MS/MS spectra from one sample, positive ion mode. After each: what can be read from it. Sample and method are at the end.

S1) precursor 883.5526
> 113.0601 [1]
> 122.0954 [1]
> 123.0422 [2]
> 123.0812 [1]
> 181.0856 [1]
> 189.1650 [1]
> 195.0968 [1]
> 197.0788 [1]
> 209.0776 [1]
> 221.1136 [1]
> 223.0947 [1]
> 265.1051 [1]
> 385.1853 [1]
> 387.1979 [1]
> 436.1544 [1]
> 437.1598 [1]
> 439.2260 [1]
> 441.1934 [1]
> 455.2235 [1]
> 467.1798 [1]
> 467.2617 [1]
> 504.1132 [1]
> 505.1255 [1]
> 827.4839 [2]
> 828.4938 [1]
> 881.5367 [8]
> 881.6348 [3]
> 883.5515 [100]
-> By mass alone: 113.0601 C6H9O2+. No confident formula. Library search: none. Observed at 7.3 min.

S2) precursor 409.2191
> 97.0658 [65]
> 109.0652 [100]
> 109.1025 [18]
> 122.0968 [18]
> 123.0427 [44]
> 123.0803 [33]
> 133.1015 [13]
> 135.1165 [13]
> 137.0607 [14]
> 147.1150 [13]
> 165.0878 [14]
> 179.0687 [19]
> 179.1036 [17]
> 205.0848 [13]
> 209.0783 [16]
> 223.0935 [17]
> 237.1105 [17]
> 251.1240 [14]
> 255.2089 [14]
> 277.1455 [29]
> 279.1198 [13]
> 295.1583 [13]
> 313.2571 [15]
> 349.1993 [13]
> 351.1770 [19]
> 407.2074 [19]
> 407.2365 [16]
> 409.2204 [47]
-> Neutral losses: C2H4O2 to 349.1993. By mass alone: 133.1015 C10H13+, 122.0968 C8H12N+, 109.0652 C7H9O+. No confident formula. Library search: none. Observed at 7.8 min.

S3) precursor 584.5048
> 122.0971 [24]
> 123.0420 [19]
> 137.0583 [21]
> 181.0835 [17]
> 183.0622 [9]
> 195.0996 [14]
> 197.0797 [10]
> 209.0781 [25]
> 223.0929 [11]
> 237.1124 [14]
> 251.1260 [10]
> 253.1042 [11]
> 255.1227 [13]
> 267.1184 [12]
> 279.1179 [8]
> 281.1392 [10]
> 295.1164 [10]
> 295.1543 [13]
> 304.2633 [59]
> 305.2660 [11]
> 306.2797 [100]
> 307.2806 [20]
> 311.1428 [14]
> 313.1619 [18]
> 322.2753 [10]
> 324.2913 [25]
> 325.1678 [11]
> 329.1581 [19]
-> Ion formula probably C38H66NO3+. This scan alone may not settle the call. Observed at 7.9 min.

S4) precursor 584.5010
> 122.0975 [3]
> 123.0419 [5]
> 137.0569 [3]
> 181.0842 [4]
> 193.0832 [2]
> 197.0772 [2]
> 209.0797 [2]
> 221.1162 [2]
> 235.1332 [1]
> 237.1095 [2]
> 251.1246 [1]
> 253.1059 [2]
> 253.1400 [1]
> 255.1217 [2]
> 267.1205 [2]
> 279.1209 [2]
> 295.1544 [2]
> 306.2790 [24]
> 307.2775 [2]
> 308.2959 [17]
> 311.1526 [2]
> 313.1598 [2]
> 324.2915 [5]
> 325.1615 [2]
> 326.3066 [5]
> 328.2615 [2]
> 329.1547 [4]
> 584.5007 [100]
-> Ion formula probably C36H67NNaO3+. Another ion of the same compound would help confirm this. Observed at 8.8 min.
Annotated peaks: 584.5007 = C36H67NNaO3+ (precursor); 328.2615 = C20H35NNaO+; 326.3066 = C20H40NO2+; 324.2915 = C20H38NO2+; 308.2959 = C20H38NO+; 306.2790 = C20H36NO+; 235.1332 = C14H19O3+; 221.1162 = C11H18NaO3+; 193.0832 = C9H14NaO3+; 181.0842 = C8H14NaO3+; 137.0569 = C6H10NaO2+; 122.0975 = C8H12N+

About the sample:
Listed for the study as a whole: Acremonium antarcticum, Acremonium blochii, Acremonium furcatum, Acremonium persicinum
Acquired on: impact HD
Study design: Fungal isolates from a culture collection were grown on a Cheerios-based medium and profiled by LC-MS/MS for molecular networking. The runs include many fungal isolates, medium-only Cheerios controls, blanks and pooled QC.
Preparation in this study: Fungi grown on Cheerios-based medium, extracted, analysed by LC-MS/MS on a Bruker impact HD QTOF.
Medium: Cheerios-based medium
Method: LC-MS/MS, Bruker impact HD
Study: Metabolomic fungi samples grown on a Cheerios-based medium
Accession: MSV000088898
